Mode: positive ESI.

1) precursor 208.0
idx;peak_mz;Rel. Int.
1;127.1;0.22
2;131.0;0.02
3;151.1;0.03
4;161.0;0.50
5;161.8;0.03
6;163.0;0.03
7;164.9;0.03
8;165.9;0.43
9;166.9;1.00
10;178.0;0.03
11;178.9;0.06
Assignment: Reads as inorganic or metal-containing ion. This scan alone may not settle the call. Elutes at 13.8 min.

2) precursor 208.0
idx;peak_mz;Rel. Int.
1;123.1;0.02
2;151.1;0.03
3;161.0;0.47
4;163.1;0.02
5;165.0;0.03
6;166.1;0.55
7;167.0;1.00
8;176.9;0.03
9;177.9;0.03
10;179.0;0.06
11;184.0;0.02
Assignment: Reads as inorganic or metal-containing ion. This scan alone may not settle the call. Elutes at 14.1 min.

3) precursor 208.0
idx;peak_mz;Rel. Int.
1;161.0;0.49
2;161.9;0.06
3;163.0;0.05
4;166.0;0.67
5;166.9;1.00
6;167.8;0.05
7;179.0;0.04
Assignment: Reads as inorganic or metal-containing ion. This scan alone may not settle the call. Elutes at 13.9 min.

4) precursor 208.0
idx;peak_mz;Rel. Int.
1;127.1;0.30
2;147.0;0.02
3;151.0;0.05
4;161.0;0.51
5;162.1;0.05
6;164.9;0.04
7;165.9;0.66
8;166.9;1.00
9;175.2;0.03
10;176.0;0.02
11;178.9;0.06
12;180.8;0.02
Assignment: Reads as inorganic or metal-containing ion. This scan alone may not settle the call. Elutes at 14.0 min.

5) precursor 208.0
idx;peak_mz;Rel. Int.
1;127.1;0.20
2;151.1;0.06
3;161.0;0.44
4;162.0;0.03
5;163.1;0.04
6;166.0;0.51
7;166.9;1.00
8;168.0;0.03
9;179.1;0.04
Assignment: Reads as inorganic or metal-containing ion. This scan alone may not settle the call. Elutes at 14.1 min.

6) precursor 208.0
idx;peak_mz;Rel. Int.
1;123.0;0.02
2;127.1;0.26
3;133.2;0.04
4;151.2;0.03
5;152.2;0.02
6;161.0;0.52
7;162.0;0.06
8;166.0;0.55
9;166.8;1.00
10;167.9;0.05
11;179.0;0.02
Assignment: Reads as inorganic or metal-containing ion. This scan alone may not settle the call. Elutes at 14.0 min.

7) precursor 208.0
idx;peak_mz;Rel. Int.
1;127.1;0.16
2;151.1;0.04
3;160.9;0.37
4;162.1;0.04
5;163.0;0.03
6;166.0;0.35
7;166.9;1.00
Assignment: Reads as inorganic or metal-containing ion. This scan alone may not settle the call. Elutes at 13.9 min.

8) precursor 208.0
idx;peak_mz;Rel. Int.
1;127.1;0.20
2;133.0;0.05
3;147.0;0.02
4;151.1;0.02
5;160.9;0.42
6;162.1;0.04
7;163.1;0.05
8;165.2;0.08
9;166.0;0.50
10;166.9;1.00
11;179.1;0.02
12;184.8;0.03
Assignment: Reads as inorganic or metal-containing ion. This scan alone may not settle the call. Elutes at 14.0 min.

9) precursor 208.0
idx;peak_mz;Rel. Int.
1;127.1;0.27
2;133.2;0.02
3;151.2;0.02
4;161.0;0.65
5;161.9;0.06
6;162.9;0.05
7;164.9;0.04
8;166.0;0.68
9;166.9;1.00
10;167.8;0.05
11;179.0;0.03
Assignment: Reads as inorganic or metal-containing ion. This scan alone may not settle the call. Elutes at 14.0 min.

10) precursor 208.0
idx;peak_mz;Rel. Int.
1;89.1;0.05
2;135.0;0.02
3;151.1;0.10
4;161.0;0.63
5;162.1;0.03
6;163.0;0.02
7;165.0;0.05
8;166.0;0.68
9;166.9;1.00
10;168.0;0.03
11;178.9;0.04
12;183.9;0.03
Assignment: Reads as inorganic or metal-containing ion. This scan alone may not settle the call. Elutes at 13.8 min.

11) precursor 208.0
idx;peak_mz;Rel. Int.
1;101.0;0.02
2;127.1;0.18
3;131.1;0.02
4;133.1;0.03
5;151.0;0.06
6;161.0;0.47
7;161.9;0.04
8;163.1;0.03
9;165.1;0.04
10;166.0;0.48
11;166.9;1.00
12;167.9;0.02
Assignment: Reads as inorganic or metal-containing ion. This scan alone may not settle the call. Elutes at 14.1 min.

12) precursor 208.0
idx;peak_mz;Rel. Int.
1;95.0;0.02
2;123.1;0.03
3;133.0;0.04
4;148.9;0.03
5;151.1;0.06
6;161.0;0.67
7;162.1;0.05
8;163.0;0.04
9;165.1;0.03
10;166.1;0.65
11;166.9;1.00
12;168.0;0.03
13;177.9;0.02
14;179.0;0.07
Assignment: Reads as inorganic or metal-containing ion. This scan alone may not settle the call. Elutes at 14.1 min.

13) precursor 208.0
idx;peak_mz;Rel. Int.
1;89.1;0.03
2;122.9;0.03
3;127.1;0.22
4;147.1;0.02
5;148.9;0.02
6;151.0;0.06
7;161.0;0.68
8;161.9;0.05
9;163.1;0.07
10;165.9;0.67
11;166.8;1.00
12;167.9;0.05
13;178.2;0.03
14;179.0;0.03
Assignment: Reads as inorganic or metal-containing ion. Elutes at 13.9 min.

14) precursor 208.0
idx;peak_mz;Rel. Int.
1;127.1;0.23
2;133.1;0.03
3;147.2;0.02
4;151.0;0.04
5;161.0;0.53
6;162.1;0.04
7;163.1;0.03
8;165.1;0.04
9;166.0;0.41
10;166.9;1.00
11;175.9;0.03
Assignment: Reads as inorganic or metal-containing ion. Elutes at 13.9 min.

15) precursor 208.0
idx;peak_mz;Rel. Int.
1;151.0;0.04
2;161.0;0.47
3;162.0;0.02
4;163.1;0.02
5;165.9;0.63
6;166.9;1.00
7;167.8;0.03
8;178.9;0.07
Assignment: Reads as inorganic or metal-containing ion. Elutes at 14.0 min.

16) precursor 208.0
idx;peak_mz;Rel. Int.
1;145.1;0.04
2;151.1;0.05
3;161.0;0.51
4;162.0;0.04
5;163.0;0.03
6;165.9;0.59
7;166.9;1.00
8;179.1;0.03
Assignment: Reads as inorganic or metal-containing ion. This scan alone may not settle the call. Elutes at 14.1 min.

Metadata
Source: Thalassiosira pseudonana
Instrument: Thermo Scientific LTQ FT Ultra
Sample: extract: 90:10 water:acetonitrile; method: reverse phase LC, LTQ FT Ultra, ESI positive
Dataset: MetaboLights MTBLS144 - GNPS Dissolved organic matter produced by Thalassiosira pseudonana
